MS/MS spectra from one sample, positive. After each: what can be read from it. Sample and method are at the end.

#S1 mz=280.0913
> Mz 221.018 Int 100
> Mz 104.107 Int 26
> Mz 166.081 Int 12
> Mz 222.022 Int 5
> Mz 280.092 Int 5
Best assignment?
[M+Na]+ of C8H20NO6P, probably Glycero-3-phosphocholine, C[N+](C)(C)CCOP(=O)([O-])OCC(O)CO. Class: Glycerophospholipids. RT 16 s.
Candidates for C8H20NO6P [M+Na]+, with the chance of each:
- Glycero-3-phosphocholine, C[N+](C)(C)CCOP(=O)([O-])OCC(O)CO: 0.86
- beta-glycerylphosphocholine, C[N+](C)(C)CCOP(=O)([O-])OC(CO)CO: 0.07
- something else: 0.07

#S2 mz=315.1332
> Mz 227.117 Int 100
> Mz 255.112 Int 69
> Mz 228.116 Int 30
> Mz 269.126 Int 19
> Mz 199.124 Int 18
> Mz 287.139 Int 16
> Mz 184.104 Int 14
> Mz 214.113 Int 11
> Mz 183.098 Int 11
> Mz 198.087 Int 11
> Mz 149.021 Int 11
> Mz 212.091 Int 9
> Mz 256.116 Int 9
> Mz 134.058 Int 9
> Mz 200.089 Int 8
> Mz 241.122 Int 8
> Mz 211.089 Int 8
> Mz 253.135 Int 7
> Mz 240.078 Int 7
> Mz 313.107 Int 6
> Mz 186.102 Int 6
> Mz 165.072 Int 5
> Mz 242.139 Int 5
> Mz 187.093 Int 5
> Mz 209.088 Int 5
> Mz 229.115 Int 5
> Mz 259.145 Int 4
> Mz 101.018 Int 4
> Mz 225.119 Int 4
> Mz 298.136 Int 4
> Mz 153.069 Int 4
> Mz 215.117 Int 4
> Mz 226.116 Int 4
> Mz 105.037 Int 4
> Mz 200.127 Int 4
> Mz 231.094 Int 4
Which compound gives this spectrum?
Likely formula C17H18N2O4 ([M+H]+, ion C17H19N2O4+). RT 234 s.

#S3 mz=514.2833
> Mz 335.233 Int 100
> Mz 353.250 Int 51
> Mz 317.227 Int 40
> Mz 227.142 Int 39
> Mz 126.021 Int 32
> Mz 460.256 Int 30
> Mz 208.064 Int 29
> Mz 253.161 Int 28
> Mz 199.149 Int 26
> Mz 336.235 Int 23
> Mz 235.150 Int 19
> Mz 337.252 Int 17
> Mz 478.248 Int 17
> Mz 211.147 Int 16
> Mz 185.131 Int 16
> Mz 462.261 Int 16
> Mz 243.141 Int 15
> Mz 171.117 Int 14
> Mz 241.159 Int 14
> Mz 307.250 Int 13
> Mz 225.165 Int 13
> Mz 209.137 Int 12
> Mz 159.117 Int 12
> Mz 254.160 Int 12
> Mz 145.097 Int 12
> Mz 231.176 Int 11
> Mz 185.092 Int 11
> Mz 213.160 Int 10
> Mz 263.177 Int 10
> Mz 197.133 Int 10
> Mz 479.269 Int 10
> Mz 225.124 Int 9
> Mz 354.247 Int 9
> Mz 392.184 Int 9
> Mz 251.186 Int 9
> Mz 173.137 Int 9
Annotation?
Composition C26H44NO7S+; not identified further. Class: Steroids and steroid derivatives. RT 243 s.

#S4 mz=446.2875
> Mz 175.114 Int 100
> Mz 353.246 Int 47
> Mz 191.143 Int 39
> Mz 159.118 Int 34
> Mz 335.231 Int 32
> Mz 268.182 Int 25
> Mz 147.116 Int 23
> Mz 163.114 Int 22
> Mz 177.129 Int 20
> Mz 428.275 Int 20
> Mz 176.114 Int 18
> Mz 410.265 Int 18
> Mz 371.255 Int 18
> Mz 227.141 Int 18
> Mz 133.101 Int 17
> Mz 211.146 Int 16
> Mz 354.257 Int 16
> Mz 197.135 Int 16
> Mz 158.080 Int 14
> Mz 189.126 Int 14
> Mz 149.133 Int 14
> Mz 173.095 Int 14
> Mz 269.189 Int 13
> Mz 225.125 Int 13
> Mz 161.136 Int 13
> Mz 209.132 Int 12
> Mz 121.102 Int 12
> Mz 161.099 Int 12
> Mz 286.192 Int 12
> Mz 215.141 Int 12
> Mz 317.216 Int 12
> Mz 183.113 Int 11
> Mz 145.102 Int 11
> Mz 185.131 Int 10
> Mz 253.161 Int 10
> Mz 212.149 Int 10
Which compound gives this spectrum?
Ion formula probably C26H40NO5+. A better scan would help confirm this. RT 250 s.

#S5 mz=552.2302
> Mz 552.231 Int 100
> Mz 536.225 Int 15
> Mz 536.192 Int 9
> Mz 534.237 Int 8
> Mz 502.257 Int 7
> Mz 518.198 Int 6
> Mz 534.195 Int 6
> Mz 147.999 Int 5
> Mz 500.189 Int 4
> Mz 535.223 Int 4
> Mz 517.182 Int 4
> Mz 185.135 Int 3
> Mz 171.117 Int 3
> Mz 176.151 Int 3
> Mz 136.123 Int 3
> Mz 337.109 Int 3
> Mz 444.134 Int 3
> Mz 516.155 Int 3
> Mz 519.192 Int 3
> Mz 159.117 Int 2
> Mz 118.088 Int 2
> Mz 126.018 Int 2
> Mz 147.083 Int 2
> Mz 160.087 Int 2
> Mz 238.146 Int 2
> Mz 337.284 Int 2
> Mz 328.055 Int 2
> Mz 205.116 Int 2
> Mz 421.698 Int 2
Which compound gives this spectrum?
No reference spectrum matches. Formula: undetermined. Small ions: 171.117 C13H15+, 159.117 C12H15+, 126.018 C5H4NO3+. RT 255 s.

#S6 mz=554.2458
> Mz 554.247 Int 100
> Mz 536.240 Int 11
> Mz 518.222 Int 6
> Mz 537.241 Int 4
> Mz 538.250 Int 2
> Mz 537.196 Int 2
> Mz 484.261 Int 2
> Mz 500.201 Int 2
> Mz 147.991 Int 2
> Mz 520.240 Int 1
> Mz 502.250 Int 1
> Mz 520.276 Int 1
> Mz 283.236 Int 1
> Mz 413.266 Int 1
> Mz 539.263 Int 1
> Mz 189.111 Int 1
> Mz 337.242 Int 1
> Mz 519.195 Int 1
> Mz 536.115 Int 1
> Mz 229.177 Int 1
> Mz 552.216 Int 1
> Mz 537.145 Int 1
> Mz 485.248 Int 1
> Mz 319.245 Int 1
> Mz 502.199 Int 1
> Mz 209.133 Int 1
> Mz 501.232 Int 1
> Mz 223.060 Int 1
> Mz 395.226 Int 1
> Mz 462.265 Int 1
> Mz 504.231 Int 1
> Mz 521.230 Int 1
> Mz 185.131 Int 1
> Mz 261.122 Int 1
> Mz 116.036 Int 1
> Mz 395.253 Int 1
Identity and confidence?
Ion formula probably C29H36N3O8+. A better scan would help confirm this. RT 260 s.

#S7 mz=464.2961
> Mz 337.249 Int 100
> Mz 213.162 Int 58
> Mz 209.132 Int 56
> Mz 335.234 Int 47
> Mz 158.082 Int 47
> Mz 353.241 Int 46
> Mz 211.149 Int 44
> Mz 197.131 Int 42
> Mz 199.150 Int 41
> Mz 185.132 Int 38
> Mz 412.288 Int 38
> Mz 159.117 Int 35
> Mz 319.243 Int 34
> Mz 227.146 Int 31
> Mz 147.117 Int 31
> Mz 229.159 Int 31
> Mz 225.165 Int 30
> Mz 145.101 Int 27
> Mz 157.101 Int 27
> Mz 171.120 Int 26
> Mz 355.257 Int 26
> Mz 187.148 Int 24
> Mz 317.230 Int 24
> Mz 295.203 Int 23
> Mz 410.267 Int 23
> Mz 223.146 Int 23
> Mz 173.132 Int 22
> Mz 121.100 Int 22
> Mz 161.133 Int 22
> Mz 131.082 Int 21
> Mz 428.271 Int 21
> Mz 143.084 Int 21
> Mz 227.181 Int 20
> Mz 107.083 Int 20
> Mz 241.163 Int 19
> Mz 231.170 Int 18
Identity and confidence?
Likely formula C26H41NO6 ([M+H]+, ion C26H42NO6+). Class: Steroids and steroid derivatives. RT 260 s.
Candidates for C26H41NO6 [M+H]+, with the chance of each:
- CC(CCC(=O)N=CC(=O)O)C1CCC2C3C(O)C(O)C4CC(O)CCC4(C)C3CCC12C: 0.19
- something else: 0.81

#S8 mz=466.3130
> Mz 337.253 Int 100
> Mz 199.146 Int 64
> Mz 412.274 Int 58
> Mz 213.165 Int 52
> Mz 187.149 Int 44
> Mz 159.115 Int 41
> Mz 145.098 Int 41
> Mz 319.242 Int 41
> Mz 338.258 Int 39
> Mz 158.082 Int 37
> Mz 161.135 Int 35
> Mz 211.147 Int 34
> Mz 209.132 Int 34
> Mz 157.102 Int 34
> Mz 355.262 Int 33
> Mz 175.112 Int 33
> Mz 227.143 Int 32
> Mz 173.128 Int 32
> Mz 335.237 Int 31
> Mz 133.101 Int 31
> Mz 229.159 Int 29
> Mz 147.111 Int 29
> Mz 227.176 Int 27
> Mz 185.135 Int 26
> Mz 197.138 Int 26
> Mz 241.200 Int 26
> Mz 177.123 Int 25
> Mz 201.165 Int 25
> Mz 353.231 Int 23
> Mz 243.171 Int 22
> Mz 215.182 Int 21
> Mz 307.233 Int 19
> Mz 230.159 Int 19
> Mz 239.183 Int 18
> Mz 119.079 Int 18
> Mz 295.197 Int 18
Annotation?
Likely formula C26H43NO6 ([M+H]+, ion C26H44NO6+). Class: Steroids and steroid derivatives. RT 261 s.
Candidates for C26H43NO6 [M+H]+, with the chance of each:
- CC(CCC(=O)NCC(=O)O)C1CCC2C3(O)CCC4CC(O)CCC4(C)C3CC(O)C12C: 0.06
- glycohyocholic acid, CC(CCC(=O)NCC(=O)O)C1CCC2C3C(O)C(O)C4CC(O)CCC4(C)C3CCC12C: 0.05
- something else: 0.89

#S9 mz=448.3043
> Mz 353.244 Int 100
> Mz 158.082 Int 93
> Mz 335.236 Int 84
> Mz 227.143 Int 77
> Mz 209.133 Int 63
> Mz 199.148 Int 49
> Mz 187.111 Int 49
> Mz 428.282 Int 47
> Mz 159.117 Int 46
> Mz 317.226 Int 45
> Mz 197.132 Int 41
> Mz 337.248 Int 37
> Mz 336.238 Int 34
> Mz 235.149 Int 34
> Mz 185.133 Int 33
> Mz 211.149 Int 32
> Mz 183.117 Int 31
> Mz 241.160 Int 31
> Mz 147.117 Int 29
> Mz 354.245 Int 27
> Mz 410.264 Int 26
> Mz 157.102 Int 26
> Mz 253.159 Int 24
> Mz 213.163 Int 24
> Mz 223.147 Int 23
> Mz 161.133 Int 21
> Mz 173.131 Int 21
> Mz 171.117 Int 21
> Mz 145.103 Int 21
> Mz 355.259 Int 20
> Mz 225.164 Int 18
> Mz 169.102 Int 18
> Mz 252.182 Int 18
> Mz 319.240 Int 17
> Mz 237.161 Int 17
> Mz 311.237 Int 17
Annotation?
Composition C26H42NO5+; not identified further. A better scan would help confirm this. RT 265 s.

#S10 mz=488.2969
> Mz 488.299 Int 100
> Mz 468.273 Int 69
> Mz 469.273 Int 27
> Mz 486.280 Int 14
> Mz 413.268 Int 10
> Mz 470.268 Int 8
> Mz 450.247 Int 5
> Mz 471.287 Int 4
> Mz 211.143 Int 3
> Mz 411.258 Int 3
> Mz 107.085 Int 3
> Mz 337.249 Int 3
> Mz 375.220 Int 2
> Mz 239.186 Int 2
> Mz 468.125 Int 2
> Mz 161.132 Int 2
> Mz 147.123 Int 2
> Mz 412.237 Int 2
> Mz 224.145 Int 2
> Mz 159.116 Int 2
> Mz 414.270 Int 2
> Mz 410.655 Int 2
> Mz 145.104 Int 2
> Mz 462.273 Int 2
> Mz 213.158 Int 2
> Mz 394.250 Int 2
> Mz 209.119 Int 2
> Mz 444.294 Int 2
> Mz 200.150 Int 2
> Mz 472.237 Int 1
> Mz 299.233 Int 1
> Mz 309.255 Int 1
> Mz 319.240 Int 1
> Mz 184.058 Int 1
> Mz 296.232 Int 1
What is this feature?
Ion formula probably C26H43NNaO6+. RT 266 s.

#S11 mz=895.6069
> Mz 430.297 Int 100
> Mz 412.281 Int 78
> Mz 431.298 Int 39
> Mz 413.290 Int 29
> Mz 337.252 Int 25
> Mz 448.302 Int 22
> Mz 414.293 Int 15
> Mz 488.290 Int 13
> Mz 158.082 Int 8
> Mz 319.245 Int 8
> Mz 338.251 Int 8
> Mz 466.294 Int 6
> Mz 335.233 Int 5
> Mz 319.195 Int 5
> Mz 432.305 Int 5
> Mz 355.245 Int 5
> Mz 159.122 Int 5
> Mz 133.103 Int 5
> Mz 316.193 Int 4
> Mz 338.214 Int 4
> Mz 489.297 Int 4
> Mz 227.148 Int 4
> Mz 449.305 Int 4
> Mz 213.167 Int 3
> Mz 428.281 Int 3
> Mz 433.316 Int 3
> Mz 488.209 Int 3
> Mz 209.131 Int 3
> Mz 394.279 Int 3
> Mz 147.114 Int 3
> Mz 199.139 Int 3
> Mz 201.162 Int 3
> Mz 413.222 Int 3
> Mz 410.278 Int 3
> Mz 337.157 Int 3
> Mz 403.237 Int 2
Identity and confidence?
Ion formula probably C52H83N2O10+. This ion alone may not settle the call. RT 280 s.

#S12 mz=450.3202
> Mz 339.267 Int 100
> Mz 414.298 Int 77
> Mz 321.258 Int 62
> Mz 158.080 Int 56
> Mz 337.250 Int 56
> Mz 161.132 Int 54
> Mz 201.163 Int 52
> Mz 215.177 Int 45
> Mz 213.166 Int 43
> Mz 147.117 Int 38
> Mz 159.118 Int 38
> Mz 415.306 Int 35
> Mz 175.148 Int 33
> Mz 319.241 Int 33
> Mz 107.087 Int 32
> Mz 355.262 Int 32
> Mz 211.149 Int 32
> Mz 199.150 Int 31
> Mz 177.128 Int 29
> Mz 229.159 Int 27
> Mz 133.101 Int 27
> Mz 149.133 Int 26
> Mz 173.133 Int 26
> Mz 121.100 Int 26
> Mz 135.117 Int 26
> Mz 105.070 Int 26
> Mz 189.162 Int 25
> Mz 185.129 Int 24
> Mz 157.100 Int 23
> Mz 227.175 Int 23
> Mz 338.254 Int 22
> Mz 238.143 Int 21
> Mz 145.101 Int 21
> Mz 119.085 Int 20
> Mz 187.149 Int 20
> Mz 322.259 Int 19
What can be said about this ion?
[M+H]+ of C26H43NO5, probably Glycoursodeoxycholic acid, CC(CCC(=O)NCC(=O)O)C1CCC2C3C(O)CC4CC(O)CCC4(C)C3CCC12C. Class: Steroids and steroid derivatives. RT 284 s.
Candidates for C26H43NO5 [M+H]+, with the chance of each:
- Glycoursodeoxycholic acid, CC(CCC(=O)NCC(=O)O)C1CCC2C3C(O)CC4CC(O)CCC4(C)C3CCC12C: 0.80
- glycodeoxycholic acid, CC(CCC(=O)NCC(=O)O)C1CCC2C3CCC4CC(O)CCC4(C)C3CC(O)C12C: 0.03
- something else: 0.17

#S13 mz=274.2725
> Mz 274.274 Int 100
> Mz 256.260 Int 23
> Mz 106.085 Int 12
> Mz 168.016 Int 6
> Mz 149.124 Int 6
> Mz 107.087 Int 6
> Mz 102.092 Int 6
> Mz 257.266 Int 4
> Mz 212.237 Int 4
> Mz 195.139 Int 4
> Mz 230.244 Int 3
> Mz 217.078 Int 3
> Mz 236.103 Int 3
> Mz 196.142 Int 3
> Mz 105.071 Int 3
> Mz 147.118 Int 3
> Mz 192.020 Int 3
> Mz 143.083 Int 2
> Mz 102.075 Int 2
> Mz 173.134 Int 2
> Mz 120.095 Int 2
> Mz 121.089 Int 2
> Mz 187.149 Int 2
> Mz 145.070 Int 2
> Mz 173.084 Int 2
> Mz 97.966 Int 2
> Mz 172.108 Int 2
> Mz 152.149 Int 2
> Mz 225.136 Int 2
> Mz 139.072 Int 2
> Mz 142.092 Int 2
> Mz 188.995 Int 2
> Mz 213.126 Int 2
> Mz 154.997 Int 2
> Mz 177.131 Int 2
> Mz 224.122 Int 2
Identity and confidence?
Ion formula probably C16H36NO2+. RT 287 s.

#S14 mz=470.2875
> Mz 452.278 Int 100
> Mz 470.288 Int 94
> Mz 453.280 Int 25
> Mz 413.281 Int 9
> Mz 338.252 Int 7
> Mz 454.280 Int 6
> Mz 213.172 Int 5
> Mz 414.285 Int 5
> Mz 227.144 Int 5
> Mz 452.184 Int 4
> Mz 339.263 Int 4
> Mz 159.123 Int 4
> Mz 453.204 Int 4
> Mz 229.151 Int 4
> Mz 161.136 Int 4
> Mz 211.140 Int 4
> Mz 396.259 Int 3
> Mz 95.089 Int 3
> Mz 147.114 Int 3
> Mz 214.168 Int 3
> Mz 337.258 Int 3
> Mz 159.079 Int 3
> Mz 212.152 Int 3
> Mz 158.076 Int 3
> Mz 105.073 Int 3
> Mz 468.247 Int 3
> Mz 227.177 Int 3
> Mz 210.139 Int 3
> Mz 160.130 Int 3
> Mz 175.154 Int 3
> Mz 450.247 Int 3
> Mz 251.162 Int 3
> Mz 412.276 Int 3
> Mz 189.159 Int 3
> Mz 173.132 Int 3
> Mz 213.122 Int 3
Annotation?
Ion formula probably C26H41NNaO5+. A better scan would help confirm this. RT 292 s.

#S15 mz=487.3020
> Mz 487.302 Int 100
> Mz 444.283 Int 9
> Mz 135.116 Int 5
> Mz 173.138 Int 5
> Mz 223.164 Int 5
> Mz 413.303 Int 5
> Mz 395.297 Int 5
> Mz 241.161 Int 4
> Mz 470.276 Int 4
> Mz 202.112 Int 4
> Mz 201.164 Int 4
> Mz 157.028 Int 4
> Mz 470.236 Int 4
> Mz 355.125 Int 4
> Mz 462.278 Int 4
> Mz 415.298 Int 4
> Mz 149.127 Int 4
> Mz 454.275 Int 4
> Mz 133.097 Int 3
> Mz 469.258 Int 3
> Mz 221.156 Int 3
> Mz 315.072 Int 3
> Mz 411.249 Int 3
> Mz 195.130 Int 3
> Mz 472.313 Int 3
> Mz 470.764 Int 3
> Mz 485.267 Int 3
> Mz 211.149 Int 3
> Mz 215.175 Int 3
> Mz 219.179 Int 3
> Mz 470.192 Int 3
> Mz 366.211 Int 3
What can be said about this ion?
Ion formula probably C29H43O6+. A better scan would help confirm this. RT 300 s.

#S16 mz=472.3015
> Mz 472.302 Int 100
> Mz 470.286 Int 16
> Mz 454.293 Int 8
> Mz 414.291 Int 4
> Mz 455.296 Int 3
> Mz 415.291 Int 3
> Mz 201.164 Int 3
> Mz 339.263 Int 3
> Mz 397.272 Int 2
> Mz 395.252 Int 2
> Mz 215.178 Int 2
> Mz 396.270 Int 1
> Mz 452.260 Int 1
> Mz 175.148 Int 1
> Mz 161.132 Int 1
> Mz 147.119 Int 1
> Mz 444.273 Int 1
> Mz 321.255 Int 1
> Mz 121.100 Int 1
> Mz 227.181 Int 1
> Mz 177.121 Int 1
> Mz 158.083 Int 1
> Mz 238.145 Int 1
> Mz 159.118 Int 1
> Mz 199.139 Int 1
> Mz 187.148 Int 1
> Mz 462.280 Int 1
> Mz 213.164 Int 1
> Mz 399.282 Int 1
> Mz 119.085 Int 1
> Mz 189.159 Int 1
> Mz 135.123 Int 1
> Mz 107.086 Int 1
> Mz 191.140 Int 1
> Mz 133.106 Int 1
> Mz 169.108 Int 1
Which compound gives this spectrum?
Composition C26H43NNaO5+; not identified further. RT 304 s.

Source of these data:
Source given for the study: animalia
Instrument: maXis
Preparation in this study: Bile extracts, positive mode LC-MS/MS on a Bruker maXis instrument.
Method: positive mode LC-MS/MS, maXis
Material: bile
Data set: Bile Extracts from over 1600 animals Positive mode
Tags: Bile Acids, Animals, Bile Salts
